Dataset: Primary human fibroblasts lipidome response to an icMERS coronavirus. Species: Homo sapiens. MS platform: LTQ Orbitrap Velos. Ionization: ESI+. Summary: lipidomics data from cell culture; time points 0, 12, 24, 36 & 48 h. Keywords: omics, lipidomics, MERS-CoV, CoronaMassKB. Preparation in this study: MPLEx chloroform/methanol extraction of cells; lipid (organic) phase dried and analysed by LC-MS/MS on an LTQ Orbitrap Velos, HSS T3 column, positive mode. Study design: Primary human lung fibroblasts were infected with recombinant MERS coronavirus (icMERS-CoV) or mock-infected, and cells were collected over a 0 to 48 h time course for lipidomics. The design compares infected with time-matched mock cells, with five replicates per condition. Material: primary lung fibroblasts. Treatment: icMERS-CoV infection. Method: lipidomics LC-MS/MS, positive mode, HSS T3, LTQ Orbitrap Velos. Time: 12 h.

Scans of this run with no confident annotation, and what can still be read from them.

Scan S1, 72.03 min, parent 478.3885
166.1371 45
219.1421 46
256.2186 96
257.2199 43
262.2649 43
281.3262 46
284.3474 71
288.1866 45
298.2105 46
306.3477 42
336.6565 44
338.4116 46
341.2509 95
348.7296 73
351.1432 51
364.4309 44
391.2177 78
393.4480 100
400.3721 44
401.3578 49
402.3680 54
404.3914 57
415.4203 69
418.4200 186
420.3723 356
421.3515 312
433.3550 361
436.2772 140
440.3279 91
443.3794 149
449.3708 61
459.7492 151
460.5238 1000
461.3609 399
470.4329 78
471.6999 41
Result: Best ion formula, uncertain: C29H52NO4+. A better scan would help confirm this.

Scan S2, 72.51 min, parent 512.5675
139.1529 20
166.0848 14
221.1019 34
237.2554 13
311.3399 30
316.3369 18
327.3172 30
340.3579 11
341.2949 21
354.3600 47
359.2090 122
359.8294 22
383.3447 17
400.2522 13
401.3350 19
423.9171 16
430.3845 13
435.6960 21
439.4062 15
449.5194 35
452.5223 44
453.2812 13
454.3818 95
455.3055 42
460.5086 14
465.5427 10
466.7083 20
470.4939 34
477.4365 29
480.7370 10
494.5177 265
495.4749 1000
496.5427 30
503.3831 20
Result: Best ion formula, uncertain: C34H72NO+. The selected precursor is its M+2 isotope peak.

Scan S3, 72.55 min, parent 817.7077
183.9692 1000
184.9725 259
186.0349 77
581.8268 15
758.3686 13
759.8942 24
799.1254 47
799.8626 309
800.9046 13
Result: Best ion formula, uncertain: C47H96N2O6P+. The selected precursor is its M+2 isotope peak.

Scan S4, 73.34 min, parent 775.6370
184.0793 477
185.1295 104
270.2560 25
283.2799 31
284.3355 31
298.1804 33
323.6625 21
327.2774 17
340.3266 56
341.3251 45
353.3799 25
407.2906 1000 C26H40NaO2+
408.4487 135
411.6625 23
480.8863 21
511.5082 33
519.3509 19
522.6193 35
564.7202 23
567.6122 16
603.8686 17
634.6877 25
652.6630 34
659.7642 46
664.0563 16
680.5518 16
690.0968 20
705.0796 19
715.8103 42
717.7134 21
739.8641 55
740.7097 46
757.0333 82
757.8720 293
758.8530 151
769.3475 18
Result: Likely the lipid CE 26:6 (C53H84O2, [M+Na]+). This ion alone may not settle the call.

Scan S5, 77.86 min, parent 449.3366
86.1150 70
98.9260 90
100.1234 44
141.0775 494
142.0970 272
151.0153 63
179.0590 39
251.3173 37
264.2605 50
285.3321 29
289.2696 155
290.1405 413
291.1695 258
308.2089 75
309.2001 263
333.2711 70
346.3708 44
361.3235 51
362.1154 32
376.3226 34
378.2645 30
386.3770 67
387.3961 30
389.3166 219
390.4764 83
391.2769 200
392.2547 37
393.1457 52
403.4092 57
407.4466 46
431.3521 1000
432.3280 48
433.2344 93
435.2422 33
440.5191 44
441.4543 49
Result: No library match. Formula: undetermined. Neutral losses: C2H4O2 to 389.3166. By mass alone: 142.0970 C6H12N3O+.

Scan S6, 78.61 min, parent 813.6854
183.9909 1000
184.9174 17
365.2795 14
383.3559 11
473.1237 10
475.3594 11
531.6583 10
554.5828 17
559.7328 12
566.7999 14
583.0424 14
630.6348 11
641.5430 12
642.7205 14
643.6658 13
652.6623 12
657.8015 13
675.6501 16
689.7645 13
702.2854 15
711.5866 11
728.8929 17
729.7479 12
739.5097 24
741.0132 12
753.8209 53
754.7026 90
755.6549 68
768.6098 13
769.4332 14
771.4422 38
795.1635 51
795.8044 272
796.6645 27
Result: Best ion formula, uncertain: C47H94N2O6P+. A better scan would help confirm this.

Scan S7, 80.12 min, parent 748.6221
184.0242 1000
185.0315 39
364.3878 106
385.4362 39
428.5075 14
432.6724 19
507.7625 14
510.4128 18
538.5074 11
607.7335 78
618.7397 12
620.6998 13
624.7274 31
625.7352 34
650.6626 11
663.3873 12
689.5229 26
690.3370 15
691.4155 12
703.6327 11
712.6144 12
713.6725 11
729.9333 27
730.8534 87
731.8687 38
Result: Best ion formula, uncertain: C42H87NO7P+.

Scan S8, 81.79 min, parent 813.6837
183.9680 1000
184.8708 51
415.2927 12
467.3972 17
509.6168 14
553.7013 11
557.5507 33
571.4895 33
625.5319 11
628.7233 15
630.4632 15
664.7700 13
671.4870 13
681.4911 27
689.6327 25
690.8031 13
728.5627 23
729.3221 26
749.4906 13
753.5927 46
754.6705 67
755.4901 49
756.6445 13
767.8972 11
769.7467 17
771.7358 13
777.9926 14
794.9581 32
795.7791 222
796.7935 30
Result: Best ion formula, uncertain: C47H94N2O6P+. A better scan would help confirm this.

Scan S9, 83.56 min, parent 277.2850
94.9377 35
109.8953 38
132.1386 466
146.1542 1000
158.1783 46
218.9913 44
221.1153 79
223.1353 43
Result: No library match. Formula: undetermined. By mass alone: 146.1542 C8H20NO+, 132.1386 C7H18NO+.

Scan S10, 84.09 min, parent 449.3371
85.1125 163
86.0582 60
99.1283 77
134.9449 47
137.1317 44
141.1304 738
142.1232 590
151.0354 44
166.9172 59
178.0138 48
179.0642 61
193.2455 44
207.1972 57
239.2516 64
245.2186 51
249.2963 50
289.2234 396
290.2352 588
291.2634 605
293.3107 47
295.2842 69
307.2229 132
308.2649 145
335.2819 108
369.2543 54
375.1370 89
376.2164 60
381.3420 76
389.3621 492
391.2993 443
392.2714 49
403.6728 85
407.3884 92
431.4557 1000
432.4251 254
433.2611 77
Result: Best ion formula, uncertain: C26H45N2O4+.

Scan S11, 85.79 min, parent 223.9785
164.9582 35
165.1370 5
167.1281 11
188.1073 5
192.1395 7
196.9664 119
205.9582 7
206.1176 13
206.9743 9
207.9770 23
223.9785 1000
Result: Reads as inorganic or metal-containing ion.

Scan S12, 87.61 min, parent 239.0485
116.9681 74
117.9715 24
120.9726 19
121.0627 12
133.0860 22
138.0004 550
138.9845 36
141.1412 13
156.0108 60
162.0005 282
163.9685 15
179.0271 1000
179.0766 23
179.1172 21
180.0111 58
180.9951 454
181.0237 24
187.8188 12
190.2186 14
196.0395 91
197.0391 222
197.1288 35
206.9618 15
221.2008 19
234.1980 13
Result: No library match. Ranked ion formulas (unconfirmed): C10H11N2O3S+, score 0.88. Top candidate: [M+H]+ of C10H10N2O3S. Assuming C10H11N2O3S+: assigned ions: 180.9951 C8H5O3S+, 180.0111 C8H6NO2S+, 179.0271 C8H7N2OS+, 156.0108 C6H6NO2S+, 138.0004 C6H4NOS+. Neutral losses: C2H2O to 197.0391, C2H4O2 to 179.0271.

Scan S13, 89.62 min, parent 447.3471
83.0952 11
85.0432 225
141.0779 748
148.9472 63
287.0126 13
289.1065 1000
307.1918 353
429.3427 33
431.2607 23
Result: Best ion formula, uncertain: C28H47O4+. Some main peaks are unassigned, so the spectrum may be mixed.

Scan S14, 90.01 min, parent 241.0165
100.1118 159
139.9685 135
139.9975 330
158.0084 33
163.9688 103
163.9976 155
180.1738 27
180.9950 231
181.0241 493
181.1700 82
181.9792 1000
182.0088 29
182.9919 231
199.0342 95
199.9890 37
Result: Likely calcium adduct ion: CaC4H13N2O5S+.
